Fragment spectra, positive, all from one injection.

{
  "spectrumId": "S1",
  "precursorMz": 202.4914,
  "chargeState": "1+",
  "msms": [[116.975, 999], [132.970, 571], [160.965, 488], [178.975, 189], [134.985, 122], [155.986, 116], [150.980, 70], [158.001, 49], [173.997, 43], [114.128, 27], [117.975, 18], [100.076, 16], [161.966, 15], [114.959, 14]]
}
Likely inorganic or metal-containing ion. (p = 0.80). Retention 14.3 min. Collision energy 35.

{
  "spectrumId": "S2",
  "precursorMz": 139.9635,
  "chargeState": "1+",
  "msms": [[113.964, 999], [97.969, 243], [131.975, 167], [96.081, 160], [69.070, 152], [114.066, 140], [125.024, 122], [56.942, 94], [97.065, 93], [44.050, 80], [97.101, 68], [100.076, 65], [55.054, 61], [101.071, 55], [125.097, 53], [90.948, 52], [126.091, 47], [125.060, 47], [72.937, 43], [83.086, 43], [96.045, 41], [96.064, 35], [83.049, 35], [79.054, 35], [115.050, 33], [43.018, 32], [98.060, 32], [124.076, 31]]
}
Likely inorganic or metal-containing ion. (p = 0.80) The spectrum may be mixed. Retention 15.7 min. Collision energy 35.

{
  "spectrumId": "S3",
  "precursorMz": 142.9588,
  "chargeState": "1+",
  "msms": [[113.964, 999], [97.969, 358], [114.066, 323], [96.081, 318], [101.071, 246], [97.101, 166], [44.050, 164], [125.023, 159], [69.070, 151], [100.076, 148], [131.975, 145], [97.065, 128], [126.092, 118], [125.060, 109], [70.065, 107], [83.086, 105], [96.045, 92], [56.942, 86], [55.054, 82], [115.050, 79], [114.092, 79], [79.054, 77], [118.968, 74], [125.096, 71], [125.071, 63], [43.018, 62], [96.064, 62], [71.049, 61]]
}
Unknown. The spectrum may be mixed. Retention 14.7 min. Collision energy 35.

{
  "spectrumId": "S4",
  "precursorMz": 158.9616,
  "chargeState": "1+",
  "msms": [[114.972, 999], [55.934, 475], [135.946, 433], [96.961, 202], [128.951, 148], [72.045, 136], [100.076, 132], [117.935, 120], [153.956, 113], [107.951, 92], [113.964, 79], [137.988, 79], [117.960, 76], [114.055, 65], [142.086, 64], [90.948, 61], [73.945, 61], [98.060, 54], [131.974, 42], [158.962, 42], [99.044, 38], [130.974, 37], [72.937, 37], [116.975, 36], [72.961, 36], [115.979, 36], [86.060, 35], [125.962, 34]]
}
Likely inorganic or metal-containing ion. (p = 0.80). Retention 14.4 min. Collision energy 35.

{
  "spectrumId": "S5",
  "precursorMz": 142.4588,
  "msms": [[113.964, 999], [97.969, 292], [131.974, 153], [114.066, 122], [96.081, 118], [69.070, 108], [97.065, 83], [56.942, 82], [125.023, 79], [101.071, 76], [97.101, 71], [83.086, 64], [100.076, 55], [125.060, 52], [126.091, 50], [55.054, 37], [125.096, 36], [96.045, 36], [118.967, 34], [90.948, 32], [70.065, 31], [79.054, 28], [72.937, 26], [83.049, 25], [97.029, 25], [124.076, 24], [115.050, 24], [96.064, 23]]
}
No confident match or formula. Retention 15.0 min. Collision energy 35.

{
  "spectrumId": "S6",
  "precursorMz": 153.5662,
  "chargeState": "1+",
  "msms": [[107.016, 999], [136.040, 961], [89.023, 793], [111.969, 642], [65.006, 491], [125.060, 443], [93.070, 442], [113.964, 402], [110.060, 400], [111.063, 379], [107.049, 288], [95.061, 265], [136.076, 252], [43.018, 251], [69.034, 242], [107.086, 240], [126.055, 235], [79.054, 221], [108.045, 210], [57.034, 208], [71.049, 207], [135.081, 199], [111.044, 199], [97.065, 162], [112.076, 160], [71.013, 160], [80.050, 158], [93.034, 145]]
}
Unassigned. Retention 14.5 min. Collision energy 35.

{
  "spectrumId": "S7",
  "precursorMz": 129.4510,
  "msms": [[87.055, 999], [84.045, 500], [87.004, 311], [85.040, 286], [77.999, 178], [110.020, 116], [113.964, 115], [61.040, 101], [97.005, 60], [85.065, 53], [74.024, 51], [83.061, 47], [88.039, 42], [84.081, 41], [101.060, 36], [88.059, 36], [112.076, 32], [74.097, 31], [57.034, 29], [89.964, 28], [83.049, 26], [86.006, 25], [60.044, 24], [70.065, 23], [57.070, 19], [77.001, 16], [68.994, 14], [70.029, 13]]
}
No annotation. Retention 14.2 min. Collision energy 35.

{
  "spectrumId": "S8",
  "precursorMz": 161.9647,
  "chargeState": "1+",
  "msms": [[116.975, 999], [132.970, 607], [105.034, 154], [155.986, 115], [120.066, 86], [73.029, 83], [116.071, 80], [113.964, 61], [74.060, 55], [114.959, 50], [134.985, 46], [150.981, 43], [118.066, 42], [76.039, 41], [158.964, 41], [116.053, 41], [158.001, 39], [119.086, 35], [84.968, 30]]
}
Likely inorganic or metal-containing ion. (p = 0.80) The spectrum may be mixed. Retention 14.2 min. Collision energy 35.

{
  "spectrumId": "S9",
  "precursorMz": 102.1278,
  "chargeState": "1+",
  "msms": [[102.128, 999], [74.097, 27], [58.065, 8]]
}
Ion C6H16N+, likely [M+H]+ of C6H15N; structure open. Class: Organonitrogen compounds. (p = 0.91). Retention 14.3 min. Collision energy 35.
Possible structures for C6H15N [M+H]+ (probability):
Triethylamine, CCN(CC)CC: 0.49
none of these: 0.51
Fragment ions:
102.128: precursor
74.097: C4H12N+
58.065: C3H8N+

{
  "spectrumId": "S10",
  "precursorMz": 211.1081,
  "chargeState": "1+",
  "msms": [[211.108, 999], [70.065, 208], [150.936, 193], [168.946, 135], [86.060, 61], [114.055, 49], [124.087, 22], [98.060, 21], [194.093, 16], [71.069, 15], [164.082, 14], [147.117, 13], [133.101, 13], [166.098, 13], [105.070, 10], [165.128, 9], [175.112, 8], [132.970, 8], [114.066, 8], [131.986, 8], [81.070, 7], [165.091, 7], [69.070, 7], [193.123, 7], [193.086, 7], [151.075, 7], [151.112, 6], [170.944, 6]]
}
Ion C10H15N2O3+, likely [M+H]+ of C10H14N2O3; structure open. Retention 15.3 min. Collision energy 35.

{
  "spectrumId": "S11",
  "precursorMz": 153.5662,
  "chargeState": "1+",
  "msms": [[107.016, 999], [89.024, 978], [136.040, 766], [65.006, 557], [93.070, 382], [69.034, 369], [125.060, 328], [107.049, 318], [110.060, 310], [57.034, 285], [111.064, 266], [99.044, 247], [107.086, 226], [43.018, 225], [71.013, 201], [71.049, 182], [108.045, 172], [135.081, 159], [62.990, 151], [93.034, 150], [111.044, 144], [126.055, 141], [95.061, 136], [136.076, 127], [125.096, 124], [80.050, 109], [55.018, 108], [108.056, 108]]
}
No annotation. Retention 15.1 min. Collision energy 35.

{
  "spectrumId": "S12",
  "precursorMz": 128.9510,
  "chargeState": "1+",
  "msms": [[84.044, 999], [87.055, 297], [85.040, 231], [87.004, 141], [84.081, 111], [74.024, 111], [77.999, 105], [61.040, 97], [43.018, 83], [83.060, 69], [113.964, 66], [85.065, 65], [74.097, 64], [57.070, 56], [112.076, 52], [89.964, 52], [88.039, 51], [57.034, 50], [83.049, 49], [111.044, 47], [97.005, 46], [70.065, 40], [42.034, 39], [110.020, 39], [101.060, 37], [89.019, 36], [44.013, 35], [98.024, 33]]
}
Unassigned. Retention 14.3 min. Collision energy 35.

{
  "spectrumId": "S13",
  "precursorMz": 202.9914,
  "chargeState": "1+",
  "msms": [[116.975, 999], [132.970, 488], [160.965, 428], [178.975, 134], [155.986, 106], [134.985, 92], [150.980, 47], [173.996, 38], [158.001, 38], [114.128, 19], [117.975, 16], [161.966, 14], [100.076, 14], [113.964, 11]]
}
Likely inorganic or metal-containing ion. (p = 0.80) The spectrum may be mixed. Retention 14.3 min. Collision energy 35.

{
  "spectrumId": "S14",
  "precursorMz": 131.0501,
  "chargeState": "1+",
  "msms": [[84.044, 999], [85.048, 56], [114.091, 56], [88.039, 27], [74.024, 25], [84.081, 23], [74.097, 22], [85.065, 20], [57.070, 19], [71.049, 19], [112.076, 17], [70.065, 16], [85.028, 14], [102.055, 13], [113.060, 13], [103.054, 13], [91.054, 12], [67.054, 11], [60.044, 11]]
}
Unassigned. The spectrum may be mixed. Retention 15.3 min. Collision energy 35.

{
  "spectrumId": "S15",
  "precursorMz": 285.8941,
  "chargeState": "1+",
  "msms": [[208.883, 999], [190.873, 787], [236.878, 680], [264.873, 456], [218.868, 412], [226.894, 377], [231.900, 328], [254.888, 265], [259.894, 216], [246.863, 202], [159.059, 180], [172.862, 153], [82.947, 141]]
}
Likely inorganic or metal-containing ion. (p = 0.65). Retention 14.1 min. Collision energy 35.

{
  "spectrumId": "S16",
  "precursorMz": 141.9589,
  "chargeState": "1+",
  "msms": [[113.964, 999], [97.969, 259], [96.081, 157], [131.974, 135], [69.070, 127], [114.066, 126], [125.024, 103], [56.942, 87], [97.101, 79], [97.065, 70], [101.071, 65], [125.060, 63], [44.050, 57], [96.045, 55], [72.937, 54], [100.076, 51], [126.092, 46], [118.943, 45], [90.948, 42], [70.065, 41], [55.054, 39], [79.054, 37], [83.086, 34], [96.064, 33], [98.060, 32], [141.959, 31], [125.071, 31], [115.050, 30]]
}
Neutral losses: CO to 113.964, CO2 to 97.969. Retention 15.1 min. Collision energy 35.

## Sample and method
Mass spectrometer: Thermo Orbitrap Exploris 480
Preparation in this study: Urine mixed 1:1 with acetonitrile, centrifuged, vacuum-dried, redissolved in 2% acetonitrile. Reversed-phase UPLC HSS C18 with Thermo Orbitrap Exploris 480.
Sample metadata: run type: pooled QC; chromatography: Reversed phase; ACQUITY UPLC HSS C18 (100 x 2.1mm,1.8um); material: Urine; sample source: Solvent Mixture
Dataset: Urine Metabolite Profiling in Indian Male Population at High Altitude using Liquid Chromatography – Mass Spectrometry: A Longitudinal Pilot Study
